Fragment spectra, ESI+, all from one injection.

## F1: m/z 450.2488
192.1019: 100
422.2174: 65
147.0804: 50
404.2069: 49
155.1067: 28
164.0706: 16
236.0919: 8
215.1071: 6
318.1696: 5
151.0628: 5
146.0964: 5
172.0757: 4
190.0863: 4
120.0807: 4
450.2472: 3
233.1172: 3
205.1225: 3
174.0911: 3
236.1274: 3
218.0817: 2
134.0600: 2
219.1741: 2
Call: Ion formula probably C24H36NO7+. (p = 0.52). RT = 5.4 min.
Annotated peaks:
- 146.0964 = C10H12N+
- 147.0804 = C10H11O+
- 155.1067 = C9H15O2+
- 164.0706 = C9H10NO2+
- 172.0757 = C11H10NO+
- 192.1019 = C11H14NO2+
- 215.1071 = C14H15O2+
- 236.0919 = C12H14NO4+
- 318.1696 = C18H24NO4+
- 404.2069 = C22H30NO6+ (C2H6O lost)
- 422.2174 = C22H32NO7+ (C2H4 lost)
- 450.2472 = C24H36NO7+ (precursor)

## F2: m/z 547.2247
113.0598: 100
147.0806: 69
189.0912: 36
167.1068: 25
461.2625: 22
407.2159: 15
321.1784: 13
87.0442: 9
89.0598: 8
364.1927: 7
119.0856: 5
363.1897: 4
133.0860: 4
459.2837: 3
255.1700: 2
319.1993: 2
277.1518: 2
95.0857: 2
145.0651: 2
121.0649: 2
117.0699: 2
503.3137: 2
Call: By mass alone: 119.0856 C9H11+, 113.0598 C6H9O2+, 89.0598 C4H9O2+, 87.0442 C4H7O2+. RT = 5.4 min

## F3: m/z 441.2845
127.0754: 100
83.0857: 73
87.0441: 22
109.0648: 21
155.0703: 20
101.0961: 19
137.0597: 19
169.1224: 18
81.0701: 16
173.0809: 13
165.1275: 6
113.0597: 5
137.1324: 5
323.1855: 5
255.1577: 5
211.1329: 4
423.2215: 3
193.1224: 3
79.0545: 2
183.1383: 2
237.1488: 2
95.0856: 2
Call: Ion formula probably C24H41O7+. (p = 0.57). RT = 5.4 min.
Ranked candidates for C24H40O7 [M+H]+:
- CCC(C)OC(=O)C1CCC(OC(=O)C2CCC(OCOC(=O)C(C)CC)CC2)CC1: 38%
- something else: 62%
Annotated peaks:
- 81.0701 = C6H9+
- 83.0857 = C6H11+
- 87.0441 = C4H7O2+
- 101.0961 = C6H13O+
- 109.0648 = C7H9O+
- 113.0597 = C6H9O2+
- 127.0754 = C7H11O2+
- 137.0597 = C8H9O2+
- 137.1324 = C10H17+
- 155.0703 = C8H11O3+
- 165.1275 = C11H17O+
- 169.1224 = C10H17O2+
- 173.0809 = C8H13O4+
- 323.1855 = C18H27O5+

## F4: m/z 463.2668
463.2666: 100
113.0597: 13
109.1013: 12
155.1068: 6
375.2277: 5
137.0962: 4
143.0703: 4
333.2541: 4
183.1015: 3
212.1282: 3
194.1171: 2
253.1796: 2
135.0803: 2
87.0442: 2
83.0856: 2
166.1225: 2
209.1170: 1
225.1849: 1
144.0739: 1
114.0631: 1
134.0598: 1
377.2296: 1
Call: Ion formula probably C24H40NaO7+. This ion alone may not settle the call. (p = 0.66). RT = 5.4 min.
Annotated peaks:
- 83.0856 = C6H11+
- 87.0442 = C4H7O2+
- 109.1013 = C8H13+
- 113.0597 = C6H9O2+
- 135.0803 = C9H11O+
- 137.0962 = C9H13O+
- 143.0703 = C7H11O3+
- 155.1068 = C9H15O2+
- 183.1015 = C10H15O3+
- 209.1170 = C12H17O3+
- 225.1849 = C14H25O2+
- 253.1796 = C15H25O3+
- 463.2666 = C24H40NaO7+ (precursor)

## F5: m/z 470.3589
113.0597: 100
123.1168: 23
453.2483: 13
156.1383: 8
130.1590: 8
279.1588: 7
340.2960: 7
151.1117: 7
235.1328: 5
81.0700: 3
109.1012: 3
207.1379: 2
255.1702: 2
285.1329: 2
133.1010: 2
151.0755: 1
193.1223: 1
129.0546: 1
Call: Ranked ion formulas (unconfirmed): C25H48N3O5+ (score 0.68, explains 86%). Top candidate: [M+H]+ of C25H47N3O5. Assuming C25H48N3O5+: peaks explained: 340.2960 C19H38N3O2+, 235.1328 C14H19O3+, 156.1383 C9H18NO+, 151.1117 C10H15O+, 130.1590 C8H20N+, 123.1168 C9H15+, 113.0597 C6H9O2+. RT = 5.5 min

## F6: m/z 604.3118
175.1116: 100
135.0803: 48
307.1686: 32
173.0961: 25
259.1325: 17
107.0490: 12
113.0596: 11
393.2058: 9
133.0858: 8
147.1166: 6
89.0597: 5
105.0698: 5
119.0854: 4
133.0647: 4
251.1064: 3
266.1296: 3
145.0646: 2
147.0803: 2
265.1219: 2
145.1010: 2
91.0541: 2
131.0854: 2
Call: Ranked ion formulas (unconfirmed): C32H46NO10+ (score 0.70, explains 100%). Top candidate: [M+NH4]+ of C32H42O10. Assuming C32H46NO10+: fragments: 393.2058 C25H29O4+, 307.1686 C21H23O2+, 259.1325 C16H19O3+, 175.1116 C12H15O+, 173.0961 C12H13O+, 147.1166 C11H15+, 135.0803 C9H11O+, 133.0858 C6H13O3+, 133.0647 C9H9O+, 119.0854 C9H11+, 113.0596 C6H9O2+, 107.0490 C7H7O+, 105.0698 C8H9+, 89.0597 C4H9O2+. RT = 5.5 min

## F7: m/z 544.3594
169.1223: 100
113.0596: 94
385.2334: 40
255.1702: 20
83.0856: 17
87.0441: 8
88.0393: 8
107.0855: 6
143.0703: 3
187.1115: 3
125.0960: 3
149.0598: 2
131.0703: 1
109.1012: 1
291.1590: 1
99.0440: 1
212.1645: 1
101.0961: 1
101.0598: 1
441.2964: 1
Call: Ion formula probably C27H50N3O8+. (p = 0.53). RT = 5.5 min.
Annotated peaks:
- 83.0856 = C6H11+
- 87.0441 = C4H7O2+
- 88.0393 = C3H6NO2+
- 107.0855 = C8H11+
- 113.0596 = C6H9O2+
- 169.1223 = C10H17O2+
- 255.1702 = C13H23N2O3+
- 385.2334 = C19H33N2O6+

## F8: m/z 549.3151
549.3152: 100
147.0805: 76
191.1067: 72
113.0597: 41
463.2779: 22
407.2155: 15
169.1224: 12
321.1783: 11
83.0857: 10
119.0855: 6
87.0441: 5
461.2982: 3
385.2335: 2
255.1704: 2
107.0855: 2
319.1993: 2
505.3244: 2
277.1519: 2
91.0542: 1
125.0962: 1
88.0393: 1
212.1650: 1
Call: Likely formula C27H46N2O8 ([M+Na]+, ion C27H46N2NaO8+). (p = 0.82). RT = 5.5 min.
Annotated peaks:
- 83.0857 = C6H11+
- 87.0441 = C4H7O2+
- 113.0597 = C6H9O2+
- 119.0855 = C9H11+
- 147.0805 = C10H11O+
- 169.1224 = C10H17O2+
- 191.1067 = C12H15O2+
- 321.1783 = C15H26N2NaO4+
- 407.2155 = C19H32N2NaO6+
- 463.2779 = C23H40N2NaO6+ (C4H6O2 lost)
- 549.3152 = C27H46N2NaO8+ (precursor)

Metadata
Source: Homo sapiens
Instrument: Q Exactive
Method: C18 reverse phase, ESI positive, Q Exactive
Material: tooth powder
Clinical group: no disease reported
Extract: methanol-water (1:1)
Title: phase2 1000 teeth
Tags: Teeth, Stains
MassIVE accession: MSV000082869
